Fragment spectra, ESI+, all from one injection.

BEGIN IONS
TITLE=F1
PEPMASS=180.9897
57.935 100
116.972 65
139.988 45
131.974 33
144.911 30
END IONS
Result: Reads as inorganic or metal-containing ion. Confidence 0.65. It comes off at 3.3 min. Energy setting: 53.

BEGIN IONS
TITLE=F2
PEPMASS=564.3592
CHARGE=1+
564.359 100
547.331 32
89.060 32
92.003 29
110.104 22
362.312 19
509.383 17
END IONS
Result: Tentative composition C24H54NO13+. It comes off at 3.3 min. Energy setting: 53.

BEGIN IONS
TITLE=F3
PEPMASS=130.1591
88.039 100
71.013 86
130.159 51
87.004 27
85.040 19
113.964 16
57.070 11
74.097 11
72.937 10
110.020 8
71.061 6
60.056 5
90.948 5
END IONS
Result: Ion formula C8H20N+; adduct and structure open. Much of the strong signal is not assigned to this ion. The spectrum may be mixed. It comes off at 3.4 min. Energy setting: 53.

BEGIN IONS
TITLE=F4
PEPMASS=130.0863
88.039 100 C3H6NO2+
71.013 82 C3H3O2+
87.004 18
85.040 15
74.096 13 C4H12N+
57.070 12 C4H9+
113.964 11
71.061 8
72.937 6
60.056 5
110.020 4
END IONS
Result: Tentative composition C6H12NO2+. The call may need more than this one scan. Confidence 0.84. The spectrum may be mixed. It comes off at 3.4 min. Energy setting: 53.

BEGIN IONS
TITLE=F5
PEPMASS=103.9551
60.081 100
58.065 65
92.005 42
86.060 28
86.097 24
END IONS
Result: Formula: undetermined. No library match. It comes off at 3.5 min. Energy setting: 53.

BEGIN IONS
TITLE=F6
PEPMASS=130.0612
88.039 100 C3H6NO2+
71.013 79 C3H3O2+
87.004 19
85.040 17 C3H5N2O+
113.964 12
60.056 8
72.937 7
57.070 7
74.096 6
110.020 6
71.061 6 C3H7N2+
90.948 4
END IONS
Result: Tentative composition C4H8N3O2+. The call may need more than this one scan. Confidence 0.82. The spectrum may be mixed. It comes off at 3.6 min. Energy setting: 53.

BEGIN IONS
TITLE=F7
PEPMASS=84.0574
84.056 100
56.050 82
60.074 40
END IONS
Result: Tentative composition C3H6N3+. The spectrum may be mixed. It comes off at 3.7 min. Energy setting: 53.

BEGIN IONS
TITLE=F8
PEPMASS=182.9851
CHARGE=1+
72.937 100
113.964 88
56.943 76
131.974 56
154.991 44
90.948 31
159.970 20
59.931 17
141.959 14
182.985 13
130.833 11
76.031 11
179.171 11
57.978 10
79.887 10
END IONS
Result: Reads as inorganic or metal-containing ion. Confidence 0.80. It comes off at 3.8 min. Energy setting: 53.

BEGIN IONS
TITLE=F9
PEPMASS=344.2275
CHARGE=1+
327.202 100 C14H31O8+
89.060 47 C4H9O2+
133.086 17 C6H13O3+
344.228 10 precursor
332.761 6
122.944 6
END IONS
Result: [M+NH4]+ of C14H30O8; a weak lead is heptaethylene glycol, OCCOCCOCCOCCOCCOCCOCCO or something close to it. Confidence 0.66. It comes off at 3.8 min. Energy setting: 53.
Candidates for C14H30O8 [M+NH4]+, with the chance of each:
  heptaethylene glycol, OCCOCCOCCOCCOCCOCCOCCO 0.32
  something else 0.68

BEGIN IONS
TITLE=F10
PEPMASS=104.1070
104.107 100 precursor
60.081 29 C3H10N+
58.065 16 C3H8N+
86.060 10
83.036 8
62.060 7 C2H8NO+
97.119 6
END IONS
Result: [M]+ of C5H14NO; a weak lead is Choline, C[N+](C)(C)CCO or something close to it. Likely class: Organonitrogen compounds. Confidence 0.58. The spectrum may be mixed. It comes off at 3.8 min. Energy setting: 53.
Candidates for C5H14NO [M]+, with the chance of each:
  Choline, C[N+](C)(C)CCO 0.44
  something else 0.56

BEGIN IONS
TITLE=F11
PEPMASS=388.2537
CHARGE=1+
371.227 100 C16H35O9+
89.060 44 C4H9O2+
388.255 25 precursor
133.086 12 C6H13O3+
130.086 5
237.830 4
END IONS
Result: Tentatively Octaethylene glycol, OCCOCCOCCOCCOCCOCCOCCOCCO (C16H34O9, [M+NH4]+). Likely class: Organooxygen compounds. Confidence 0.54. It comes off at 3.8 min. Energy setting: 53.
Candidates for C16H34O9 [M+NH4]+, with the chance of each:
  Octaethylene glycol, OCCOCCOCCOCCOCCOCCOCCOCCO 0.54
  something else 0.46

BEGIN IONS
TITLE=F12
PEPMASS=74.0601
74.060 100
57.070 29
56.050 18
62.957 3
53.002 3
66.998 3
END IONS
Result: Ion formula C3H8NO+; adduct and structure open. The spectrum may be mixed. It comes off at 3.8 min. Energy setting: 53.

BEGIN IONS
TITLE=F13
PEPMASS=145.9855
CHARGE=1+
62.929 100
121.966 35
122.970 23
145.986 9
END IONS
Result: Reads as inorganic or metal-containing ion. Confidence 0.80. It comes off at 3.9 min. Energy setting: 53.

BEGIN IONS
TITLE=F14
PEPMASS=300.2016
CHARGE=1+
283.175 100 C12H27O7+
89.060 52 C4H9O2+
133.086 32 C6H13O3+
92.005 30
175.828 17
177.114 17
91.999 17
211.765 15
195.126 15 C11H17NO2+•
161.189 12
END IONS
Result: [M+NH4]+ of C12H26O7; probably Hexaethylene glycol, OCCOCCOCCOCCOCCOCCO or a near isomer. Confidence 0.71. It comes off at 3.9 min. Energy setting: 53.
Candidates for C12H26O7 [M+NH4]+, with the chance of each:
  Hexaethylene glycol, OCCOCCOCCOCCOCCOCCO 0.35
  something else 0.65

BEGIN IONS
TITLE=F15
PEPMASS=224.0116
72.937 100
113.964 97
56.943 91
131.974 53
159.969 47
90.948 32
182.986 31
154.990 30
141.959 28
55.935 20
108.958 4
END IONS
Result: Reads as inorganic or metal-containing ion. Confidence 0.80. It comes off at 3.9 min. Energy setting: 53.

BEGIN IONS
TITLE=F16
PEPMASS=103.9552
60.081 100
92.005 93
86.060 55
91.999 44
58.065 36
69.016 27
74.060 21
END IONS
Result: Formula: undetermined. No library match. It comes off at 3.9 min. Energy setting: 53.

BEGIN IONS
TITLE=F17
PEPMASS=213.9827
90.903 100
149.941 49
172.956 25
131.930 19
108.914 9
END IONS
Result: Reads as inorganic or metal-containing ion. Confidence 0.80. It comes off at 3.9 min. Energy setting: 53.

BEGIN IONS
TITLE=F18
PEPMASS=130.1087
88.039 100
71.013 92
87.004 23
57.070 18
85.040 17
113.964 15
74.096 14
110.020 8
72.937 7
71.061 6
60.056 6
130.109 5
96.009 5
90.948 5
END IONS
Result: Ion C4H12N5+, likely [M+H]+ of C4H11N5; structure open. Much of the strong signal is not assigned to this ion. The spectrum may be mixed. It comes off at 3.9 min. Energy setting: 53.

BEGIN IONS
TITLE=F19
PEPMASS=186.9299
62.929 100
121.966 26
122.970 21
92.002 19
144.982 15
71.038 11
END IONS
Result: Reads as inorganic or metal-containing ion. Confidence 0.80. It comes off at 3.9 min. Energy setting: 53.

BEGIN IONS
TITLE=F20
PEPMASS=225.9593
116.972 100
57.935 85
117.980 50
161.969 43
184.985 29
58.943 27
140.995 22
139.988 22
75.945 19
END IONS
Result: Reads as inorganic or metal-containing ion. Confidence 0.80. It comes off at 4.0 min. Energy setting: 53.

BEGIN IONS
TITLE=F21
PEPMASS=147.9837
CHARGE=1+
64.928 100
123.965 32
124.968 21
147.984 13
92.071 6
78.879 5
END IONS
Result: Reads as inorganic or metal-containing ion. Confidence 0.80. It comes off at 4.0 min. Energy setting: 53.

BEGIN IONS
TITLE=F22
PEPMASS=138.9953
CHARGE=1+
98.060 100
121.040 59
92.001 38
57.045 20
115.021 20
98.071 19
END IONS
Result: Formula: undetermined. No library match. It comes off at 4.0 min. Energy setting: 53.

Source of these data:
Instrument: Thermo Q Exactive Orbitrap
Run details: run type: blank
Project: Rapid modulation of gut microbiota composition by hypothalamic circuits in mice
